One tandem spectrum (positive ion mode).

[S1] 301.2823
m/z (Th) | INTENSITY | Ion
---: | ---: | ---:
240.2295 | 100 | C15H30NO+ loss of C2H7NO
301.2827 | 65 | C17H37N2O2+ (precursor)
241.2340 | 13 | 
255.2070 | 13 | 
245.1496 | 5 | 
123.1178 | 5 | C9H15+
Annotation: Tentative composition C17H37N2O2+. Confidence 0.83. RT = 285 s.
Chance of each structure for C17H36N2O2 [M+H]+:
  0.19 lauramidopropyl dimethylamine oxide, CCCCCCCCCCCC(=O)NCCC[N+](C)(C)[O-]
  0.05 N-[3-(2-hydroxyethylamino)propyl]dodecanamide, CCCCCCCCCCCC(=O)NCCCNCCO
  0.04 N-[2-(2-hydroxyethylamino)ethyl]tridecanamide, CCCCCCCCCCCCC(=O)NCCNCCO
  0.72 not listed

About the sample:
Species: Homo sapiens
Instrument: maXis
Preparation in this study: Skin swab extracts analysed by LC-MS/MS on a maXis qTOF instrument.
Material: skin swab extract
Study: skin swabs
